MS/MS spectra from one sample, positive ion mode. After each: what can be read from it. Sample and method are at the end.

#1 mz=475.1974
120.0445(100%) "C7H6NO+"
220.0969(20%) "C12H14NO3+"
268.0965(17%) "C16H14NO3+"
192.1022(13%) "C11H14NO2+"
188.1929(3%)
171.8467(3%)
79.0064(2%)
Tentative composition C26H27N4O5+. (p = 0.51). Observed at 267 s.

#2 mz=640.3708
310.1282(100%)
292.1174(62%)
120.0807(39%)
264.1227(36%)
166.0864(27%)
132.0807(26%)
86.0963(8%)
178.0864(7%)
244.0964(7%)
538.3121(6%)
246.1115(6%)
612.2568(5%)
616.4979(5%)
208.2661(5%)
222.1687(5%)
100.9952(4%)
By mass alone: 132.0807 C9H10N+, 120.0807 C8H10N+, 86.0963 C5H12N+. Possible markers: 120.0807 (phenylalanine immonium). Ranked ion formulas (unconfirmed): C33H54NO11+ (score 0.22, explains 83%). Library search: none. Observed at 225 s.

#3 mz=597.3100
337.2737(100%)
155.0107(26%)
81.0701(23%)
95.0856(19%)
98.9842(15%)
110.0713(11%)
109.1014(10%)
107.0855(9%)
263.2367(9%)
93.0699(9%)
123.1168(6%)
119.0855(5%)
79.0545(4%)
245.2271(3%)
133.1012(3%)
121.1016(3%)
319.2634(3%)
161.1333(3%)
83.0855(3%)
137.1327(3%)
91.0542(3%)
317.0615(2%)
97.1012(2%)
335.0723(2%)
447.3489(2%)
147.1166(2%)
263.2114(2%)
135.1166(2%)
By mass alone: 123.1168 C9H15+, 119.0855 C9H11+, 109.1014 C8H13+, 107.0855 C8H11+, 95.0856 C7H11+, 93.0699 C7H9+, 81.0701 C6H9+. No confident formula. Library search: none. Observed at 298 s.

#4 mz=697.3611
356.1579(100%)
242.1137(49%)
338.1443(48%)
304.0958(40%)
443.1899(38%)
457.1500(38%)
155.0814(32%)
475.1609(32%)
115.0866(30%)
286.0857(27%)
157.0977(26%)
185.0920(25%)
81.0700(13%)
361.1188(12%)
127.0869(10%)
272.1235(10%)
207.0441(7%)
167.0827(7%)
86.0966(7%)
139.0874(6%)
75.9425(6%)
By mass alone: 139.0874 C7H11N2O+, 127.0869 C6H11N2O+, 115.0866 C5H11N2O+, 86.0966 C5H12N+, 81.0700 C6H9+. No confident formula. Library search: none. Observed at 238 s.

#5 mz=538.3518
184.0734(100%) "C5H15NO4P+"
104.1070(70%) "C5H14NO+"
538.3523(27%) "C26H53NO8P+ (precursor)"
86.0964(15%) "C5H12N+"
520.3394(6%) "C26H51NO7P+ (loss of H2O)"
454.2313(4%)
324.2159(4%)
230.1383(4%)
445.7641(3%)
354.3992(3%)
227.9516(3%)
278.7765(3%)
125.1369(3%)
144.8428(3%)
134.0868(3%)
95.1161(3%)
88.9562(3%)
82.1088(2%)
80.0482(2%)
Likely the lipid LPC 18:1;O (C26H52NO8P, [M+H]+). (p = 0.89). Observed at 264 s.

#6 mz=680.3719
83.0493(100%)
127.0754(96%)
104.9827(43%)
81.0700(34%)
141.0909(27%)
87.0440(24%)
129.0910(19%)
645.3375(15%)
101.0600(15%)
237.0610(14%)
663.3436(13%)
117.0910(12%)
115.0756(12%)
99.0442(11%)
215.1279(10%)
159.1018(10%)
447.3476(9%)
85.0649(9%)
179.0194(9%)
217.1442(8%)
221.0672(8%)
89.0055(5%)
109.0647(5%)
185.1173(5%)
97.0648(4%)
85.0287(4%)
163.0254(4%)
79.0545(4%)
Losses from the precursor: NH3 to 663.3436, H2O + NH3 to 645.3375. By mass alone: 159.1018 C8H15O3+, 115.0756 C6H11O2+, 101.0600 C5H9O2+, 87.0440 C4H7O2+, 81.0700 C6H9+. Ranked ion formulas (unconfirmed): C34H54N3O11+ (score 0.12, explains 96%). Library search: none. Observed at 239 s.

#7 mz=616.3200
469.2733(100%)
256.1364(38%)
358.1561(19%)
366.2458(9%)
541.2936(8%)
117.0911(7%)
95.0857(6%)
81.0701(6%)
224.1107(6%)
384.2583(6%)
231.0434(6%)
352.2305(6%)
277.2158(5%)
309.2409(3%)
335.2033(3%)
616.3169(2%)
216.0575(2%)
By mass alone: 95.0857 C7H11+, 81.0701 C6H9+. No confident formula. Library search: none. Observed at 271 s.

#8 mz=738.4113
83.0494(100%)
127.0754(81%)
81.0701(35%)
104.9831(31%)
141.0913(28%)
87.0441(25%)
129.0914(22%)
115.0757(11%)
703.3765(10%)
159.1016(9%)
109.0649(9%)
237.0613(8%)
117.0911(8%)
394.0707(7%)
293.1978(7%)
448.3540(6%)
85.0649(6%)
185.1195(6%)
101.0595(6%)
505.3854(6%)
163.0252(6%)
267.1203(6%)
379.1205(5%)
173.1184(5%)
By mass alone: 141.0913 C8H13O2+, 129.0914 C7H13O2+, 115.0757 C6H11O2+, 87.0441 C4H7O2+, 83.0494 C5H7O+, 81.0701 C6H9+. No confident formula. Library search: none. Observed at 255 s.

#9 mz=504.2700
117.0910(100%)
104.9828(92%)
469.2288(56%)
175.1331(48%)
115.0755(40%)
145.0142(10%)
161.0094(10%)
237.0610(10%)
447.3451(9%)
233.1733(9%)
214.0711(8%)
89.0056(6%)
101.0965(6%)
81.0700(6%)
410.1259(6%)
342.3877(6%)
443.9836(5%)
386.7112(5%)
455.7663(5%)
By mass alone: 145.0142 C5H5O5+, 101.0965 C6H13O+, 81.0700 C6H9+. No confident formula. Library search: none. Observed at 241 s.

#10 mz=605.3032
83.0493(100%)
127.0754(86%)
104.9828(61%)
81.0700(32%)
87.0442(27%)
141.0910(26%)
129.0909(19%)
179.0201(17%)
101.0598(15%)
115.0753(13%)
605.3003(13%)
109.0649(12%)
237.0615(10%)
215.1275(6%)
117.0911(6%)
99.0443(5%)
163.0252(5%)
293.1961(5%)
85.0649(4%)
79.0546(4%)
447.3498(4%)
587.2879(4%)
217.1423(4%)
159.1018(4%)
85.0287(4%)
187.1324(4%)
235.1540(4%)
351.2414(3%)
By mass alone: 99.0443 C5H7O2+, 87.0442 C4H7O2+, 81.0700 C6H9+. Ranked ion formulas (unconfirmed): C26H45N4O12+ (score 0.08, explains 97%). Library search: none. Observed at 218 s.

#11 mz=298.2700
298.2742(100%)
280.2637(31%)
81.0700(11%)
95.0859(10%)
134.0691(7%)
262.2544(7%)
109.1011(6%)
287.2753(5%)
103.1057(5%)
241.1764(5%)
By mass alone: 95.0859 C7H11+, 81.0700 C6H9+. No confident formula. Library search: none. Observed at 282 s.

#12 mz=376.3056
149.0598(100%) "C9H9O2+"
173.1174(50%) "C9H17O3+"
241.1786(38%)
187.1329(34%) "C10H19O3+"
277.2157(27%) "C18H29O2+ (loss of C2H13NO3)"
125.0961(27%) "C8H13O+"
177.1275(26%) "C12H17O+"
81.0700(25%) "C6H9+"
109.1012(24%) "C8H13+"
159.1169(23%) "C12H15+"
203.1277(23%) "C10H19O4+"
155.1067(22%) "C9H15O2+"
97.1012(17%) "C7H13+"
135.1168(17%) "C10H15+"
93.0699(16%) "C7H9+"
99.0805(15%) "C6H11O+"
149.1326(14%) "C11H17+"
105.0335(14%) "C7H5O+"
95.0855(13%) "C7H11+"
107.0855(13%) "C8H11+"
209.1538(12%)
135.0805(10%) "C9H11O+"
155.1431(9%) "C10H19O+"
151.1118(8%) "C10H15O+"
83.0857(7%) "C6H11+"
309.2415(7%) "C19H33O3+ (loss of CH9NO2)"
133.1011(7%) "C10H13+"
291.2319(7%) "C19H31O2+ (loss of CH11NO3)"
C20H42NO5+; most likely C20H38O5 as [M+NH4]+. No structure assigned. (p = 0.89). Observed at 299 s.

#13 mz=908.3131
177.0548(100%) "C10H9O3+"
109.0284(28%) "C6H5O2+"
145.0281(22%) "C9H5O2+"
127.0389(11%) "C6H7O3+"
169.0492(10%) "C8H9O4+"
345.0969(8%) "C18H17O7+"
509.2079(7%) "C18H37O16+"
303.0848(6%) "C16H15O6+"
229.0693(6%)
699.8289(6%)
232.7561(5%)
243.8765(5%)
248.2999(5%)
C42H54NO21+; most likely C42H50O21 as [M+NH4]+. No structure assigned. (p = 0.90). Observed at 252 s.

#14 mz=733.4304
358.2131(100%) "C20H28N3O3+"
211.1443(54%) "C11H19N2O2+"
263.1384(51%) "C14H19N2O3+"
120.0811(49%) "C8H10N+"
217.1343(45%) "C13H17N2O+"
245.1287(42%) "C14H17N2O2+"
471.2957(40%) "C26H39N4O4+"
183.1492(31%) "C10H19N2O+"
443.3027(25%)
86.0965(11%) "C5H12N+"
733.4342(9%) "C40H57N6O7+ (precursor)"
340.2008(7%)
247.8662(7%)
353.1833(6%)
513.4355(6%)
120.9084(5%)
C40H57N6O7+; most likely C40H56N6O7 as [M+H]+. No structure assigned. (p = 0.72). Observed at 225 s.

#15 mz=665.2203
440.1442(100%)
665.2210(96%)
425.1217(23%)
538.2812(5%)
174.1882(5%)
C33H38NaO13+; most likely C33H38O13 as [M+Na]+. No structure assigned. Class: Furanoid lignans. This scan alone may not settle the call. (p = 0.89). Observed at 220 s.
Chance of each structure for C33H38O13 [M+Na]+: HDPP-syringaresinol, COc1cc(C(=O)C(CO)Oc2c(OC)cc(C3OCC4C(c5cc(OC)c(O)c(OC)c5)OCC34)cc2OC)cc(OC)c1O (in silico): 0.18; not listed: 0.82

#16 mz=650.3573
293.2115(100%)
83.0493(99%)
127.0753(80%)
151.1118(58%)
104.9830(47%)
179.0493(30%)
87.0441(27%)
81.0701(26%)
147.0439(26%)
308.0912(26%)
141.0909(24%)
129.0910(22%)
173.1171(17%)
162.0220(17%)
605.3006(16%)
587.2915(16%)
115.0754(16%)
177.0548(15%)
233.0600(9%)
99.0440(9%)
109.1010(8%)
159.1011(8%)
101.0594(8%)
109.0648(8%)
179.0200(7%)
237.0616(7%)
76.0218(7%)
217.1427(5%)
Losses from the precursor: C2H7N to 605.3006. By mass alone: 109.1010 C8H13+, 87.0441 C4H7O2+, 81.0701 C6H9+. No confident formula. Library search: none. Observed at 221 s.

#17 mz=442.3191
424.3058(100%) "C24H42NO5+ (loss of H2O)"
442.3217(38%) "C24H44NO6+ (precursor)"
394.2962(25%) "C23H40NO4+ (loss of CH4O2)"
406.2952(23%) "C24H40NO4+ (loss of 2 H2O)"
262.2532(15%) "C18H32N+"
280.2634(15%) "C18H34NO+"
81.0703(11%) "C6H9+"
94.0650(11%) "C6H8N+"
274.2536(10%) "C19H32N+"
304.2623(7%) "C20H34NO+"
95.0856(5%) "C7H11+"
410.2696(5%)
121.1010(4%) "C9H13+"
109.1012(4%) "C8H13+"
292.2646(3%)
79.0546(3%)
80.0498(3%)
376.2842(3%)
260.2365(3%)
162.0761(3%)
399.8848(3%)
271.1106(3%)
93.0699(3%)
304.9418(3%)
129.0047(3%)
84.0807(3%)
C24H44NO6+; most likely C24H43NO6 as [M+H]+. No structure assigned. (p = 0.73). Observed at 279 s.

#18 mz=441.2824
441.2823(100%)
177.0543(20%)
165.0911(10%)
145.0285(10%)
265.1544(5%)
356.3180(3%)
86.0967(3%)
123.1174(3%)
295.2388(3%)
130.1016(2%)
By mass alone: 123.1174 C9H15+, 86.0967 C5H12N+. No confident formula. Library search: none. Observed at 250 s.

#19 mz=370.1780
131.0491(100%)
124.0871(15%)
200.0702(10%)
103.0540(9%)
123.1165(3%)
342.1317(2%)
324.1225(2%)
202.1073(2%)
By mass alone: 103.0540 C8H7+. Ranked ion formulas (unconfirmed): C20H24N3O4+ (score 0.10, explains 86%). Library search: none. Observed at 240 s.

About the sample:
Organism or sample type: Zea mays
Mass spectrometer: Q-Exactive
Study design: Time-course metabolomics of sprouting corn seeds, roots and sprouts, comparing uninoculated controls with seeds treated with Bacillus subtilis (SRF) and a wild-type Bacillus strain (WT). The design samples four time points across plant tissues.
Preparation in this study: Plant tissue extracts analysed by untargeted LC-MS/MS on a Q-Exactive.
Sample metadata: treatment: uninoculated control; material: seed; time: time point T4
Study: Corn Time Laps II
